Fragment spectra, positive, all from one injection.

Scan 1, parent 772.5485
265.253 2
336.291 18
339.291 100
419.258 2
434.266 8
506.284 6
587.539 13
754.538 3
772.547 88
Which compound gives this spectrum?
Tentatively the lipid PS O-36:3 (C42H78NO9P, [M+H]+). Observed at 368 s.
Annotated peaks: m/z 772.547 C42H79NO9P+ (precursor); m/z 587.539 C39H71O3+; m/z 434.266 C21H41NO6P+; m/z 339.291 C21H39O3+; m/z 336.291 C21H38NO2+

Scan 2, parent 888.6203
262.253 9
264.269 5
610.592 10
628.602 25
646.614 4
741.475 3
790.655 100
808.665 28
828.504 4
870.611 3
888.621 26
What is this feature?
Tentatively the lipid SHexCer 42:3;O2 (C48H89NO11S, [M+H]+). Observed at 381 s.
Annotated peaks: m/z 888.621 C48H90NO11S+ (precursor); m/z 808.665 C48H90NO8+ (loss of SO3); m/z 790.655 C48H88NO7+ (loss of H2O4S); m/z 628.602 C42H78NO2+; m/z 610.592 C42H76NO+; m/z 264.269 C18H34N+; m/z 262.253 C18H32N+

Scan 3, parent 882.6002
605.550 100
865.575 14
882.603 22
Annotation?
Ion formula probably C45H89NO13P+. This scan alone may not settle the call. Observed at 373 s.
Annotated peaks: m/z 882.603 C45H89NO13P+ (precursor); m/z 605.550 C39H73O4+

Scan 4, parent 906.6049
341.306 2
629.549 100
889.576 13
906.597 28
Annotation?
Tentatively the lipid PI 38:3 (C47H85O13P, [M+NH4]+). Observed at 369 s.
Annotated peaks: m/z 889.576 C47H86O13P+ (loss of NH3); m/z 629.549 C41H73O4+

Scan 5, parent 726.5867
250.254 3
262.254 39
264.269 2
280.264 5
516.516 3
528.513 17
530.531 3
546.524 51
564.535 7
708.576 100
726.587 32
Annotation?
Probably HexCer 36:2;O2, C42H79NO8, as [M+H]+. Observed at 382 s.
Annotated peaks: m/z 726.587 C42H80NO8+ (precursor); m/z 708.576 C42H78NO7+ (loss of H2O); m/z 564.535 C36H70NO3+; m/z 546.524 C36H68NO2+; m/z 528.513 C36H66NO+; m/z 280.264 C18H34NO+; m/z 262.254 C18H32N+

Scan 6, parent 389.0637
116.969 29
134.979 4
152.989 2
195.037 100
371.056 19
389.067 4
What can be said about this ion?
The ion at 195.037 would be the monomer if this is a proton-bound dimer. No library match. No confident formula. Precursor loses H2O to 371.056. Observed at 377 s.

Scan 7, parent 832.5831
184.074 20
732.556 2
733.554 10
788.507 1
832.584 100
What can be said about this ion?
C48H83NO8P+; most likely C48H82NO8P as [M+H]+. No structure assigned. Class: Glycerophospholipids. Observed at 376 s.
Annotated peaks: m/z 832.584 C48H83NO8P+ (precursor); m/z 733.554 C44H78O6P+ (loss of C4H5NO2); m/z 184.074 C5H15NO4P+

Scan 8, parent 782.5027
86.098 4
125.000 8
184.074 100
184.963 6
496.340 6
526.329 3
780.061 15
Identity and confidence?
Ion formula probably C42H73NO10P+. Class: Glycerophospholipids. Observed at 386 s.
Structure candidates for C42H72NO10P [M+H]+, most likely first: CCCCC=CCCCCCCCC(=O)OCC(COP(=O)([O-])OCC[N+](C)(C)C)OC(=O)CCCC=CCC1C=CC(=O)C1C=CC(O)CCCCC 17%; CCCCC=CCCCCCCCC(=O)OC(COC(=O)CCCC=CCC1C=CC(=O)C1C=CC(O)CCCCC)COP(=O)([O-])OCC[N+](C)(C)C 6%; not listed 77%
Annotated peaks: m/z 184.074 C5H15NO4P+; m/z 125.000 C2H6O4P+

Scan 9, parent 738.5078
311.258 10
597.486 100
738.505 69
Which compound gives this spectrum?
The ion is C41H73NO8P+. Observed at 357 s.

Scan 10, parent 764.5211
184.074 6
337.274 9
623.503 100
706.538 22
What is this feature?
The ion is C43H75NO8P+. Observed at 368 s.

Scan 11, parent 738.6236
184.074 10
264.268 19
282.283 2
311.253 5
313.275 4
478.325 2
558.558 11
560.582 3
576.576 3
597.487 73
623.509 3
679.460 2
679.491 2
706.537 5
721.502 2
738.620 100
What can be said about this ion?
The ion is C44H84NO7+. This scan alone may not settle the call. Observed at 370 s.

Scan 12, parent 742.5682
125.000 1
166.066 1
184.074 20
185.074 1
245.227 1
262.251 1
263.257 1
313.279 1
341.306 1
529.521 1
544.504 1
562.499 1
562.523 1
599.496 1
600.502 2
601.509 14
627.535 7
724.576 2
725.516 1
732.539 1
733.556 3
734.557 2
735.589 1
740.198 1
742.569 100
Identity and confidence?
Ion formula probably C40H82NNaO7P+. This ion alone may not settle the call. Observed at 382 s.
Annotated peaks: m/z 742.569 C40H82NNaO7P+ (precursor); m/z 562.523 C36H68NO3+; m/z 262.251 C16H33NNa+

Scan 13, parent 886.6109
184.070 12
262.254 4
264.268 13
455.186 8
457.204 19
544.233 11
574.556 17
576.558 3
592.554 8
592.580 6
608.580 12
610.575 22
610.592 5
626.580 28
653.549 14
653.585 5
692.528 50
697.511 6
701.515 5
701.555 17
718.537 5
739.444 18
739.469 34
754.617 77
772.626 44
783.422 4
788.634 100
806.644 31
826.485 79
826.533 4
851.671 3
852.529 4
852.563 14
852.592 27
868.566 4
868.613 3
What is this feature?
Probably SHexCer 40:1;O2, C46H89NO11S, as [M+Na]+. Observed at 358 s.
Annotated peaks: m/z 806.644 C46H89NNaO8+ (loss of SO3); m/z 788.634 C46H87NNaO7+ (loss of H2O4S); m/z 610.592 C40H77NNaO+; m/z 610.575 C38H76NO4+; m/z 608.580 C39H78NOS+; m/z 592.580 C40H75NNa+; m/z 592.554 C38H74NOS+; m/z 262.254 C18H32N+

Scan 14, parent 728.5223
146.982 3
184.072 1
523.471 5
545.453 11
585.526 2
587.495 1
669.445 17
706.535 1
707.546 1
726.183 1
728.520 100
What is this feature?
C38H76NNaO8P+; most likely C38H76NO8P as [M+Na]+. No structure assigned. Class: Glycerophospholipids. Observed at 372 s.
Annotated peaks: m/z 728.520 C38H76NNaO8P+ (precursor); m/z 669.445 C35H67NaO8P+ (loss of C3H9N); m/z 146.982 C2H5NaO4P+

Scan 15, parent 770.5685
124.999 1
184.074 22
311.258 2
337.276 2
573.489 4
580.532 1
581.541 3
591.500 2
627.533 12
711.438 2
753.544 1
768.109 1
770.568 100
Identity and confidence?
Ion formula probably C43H81NO8P+. This scan alone may not settle the call. Observed at 375 s.
Annotated peaks: m/z 770.568 C43H81NO8P+ (precursor); m/z 753.544 C43H78O8P+ (loss of NH3); m/z 627.533 C41H71O4+; m/z 591.500 C37H67O5+; m/z 573.489 C37H65O4+; m/z 337.276 C21H37O3+; m/z 311.258 C19H35O3+; m/z 184.074 C5H15NO4P+

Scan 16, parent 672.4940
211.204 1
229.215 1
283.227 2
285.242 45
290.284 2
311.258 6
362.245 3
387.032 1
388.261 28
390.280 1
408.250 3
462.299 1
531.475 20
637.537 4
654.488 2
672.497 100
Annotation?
Tentatively the lipid PE O-32:3 (C37H70NO7P, [M+H]+). Observed at 372 s.
Annotated peaks: m/z 672.497 C37H71NO7P+ (precursor); m/z 531.475 C35H63O3+; m/z 408.250 C19H39NO6P+; m/z 388.261 C20H39NO4P+; m/z 362.245 C18H37NO4P+; m/z 311.258 C19H35O3+; m/z 290.284 C20H36N+; m/z 285.242 C17H33O3+

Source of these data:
Source: Mus musculus
Material: sciatic nerve
Genotype: db/+ heterozygote
Method: QTOF positive mode
Time: 36 weeks of age
Strain: BKS (C57BLKS/J)
Treatment: control diet
Project: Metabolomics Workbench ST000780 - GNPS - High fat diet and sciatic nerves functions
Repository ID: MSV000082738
